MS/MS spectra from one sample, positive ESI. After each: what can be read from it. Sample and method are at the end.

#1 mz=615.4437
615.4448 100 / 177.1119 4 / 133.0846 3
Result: [M+Na]+ of C32H64O9; a weak lead is CCCCCCCCCCCCCCCCCC(=O)OCCOCCOCCOCCOCCOCCOCCO or something close to it. Class: Fatty Acyls. Another ion of the same compound would help confirm this. tR 10.9 min.

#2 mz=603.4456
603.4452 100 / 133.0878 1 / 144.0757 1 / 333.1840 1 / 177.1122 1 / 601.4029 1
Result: Tentative composition C31H64NaO9+. This scan alone may not settle the call. tR 10.1 min.

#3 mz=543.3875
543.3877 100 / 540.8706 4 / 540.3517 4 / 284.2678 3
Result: The ion is C28H56NaO8+. Another ion of the same compound would help confirm this. tR 10.1 min.

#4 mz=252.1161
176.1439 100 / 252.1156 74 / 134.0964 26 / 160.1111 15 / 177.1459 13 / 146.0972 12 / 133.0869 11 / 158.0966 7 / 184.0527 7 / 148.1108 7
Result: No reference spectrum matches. Formula candidates: C12H18N3OS+ (91% of fragment height); C14H19ClNO+ (94% of fragment height). tR 14.2 min.

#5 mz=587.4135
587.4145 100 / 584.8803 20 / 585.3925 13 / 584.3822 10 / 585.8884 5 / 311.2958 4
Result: The ion is C30H60NaO9+. Another ion of the same compound would help confirm this. tR 10.1 min.

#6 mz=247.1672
124.0869 100 [C6H10N3+] / 148.0866 39 [C8H10N3+] / 165.1125 17 [C8H13N4+] / 107.0598 10 [C6H7N2+] / 125.0890 8 / 189.1113 5 [C10H13N4+] / 149.0877 4
Result: Tentative composition C12H19N6+. tR 14.3 min.

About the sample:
Source given for the study: Homo sapiens
Acquired on: maXis
Sample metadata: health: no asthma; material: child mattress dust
Title: Mattress Dust
Keywords: asthma
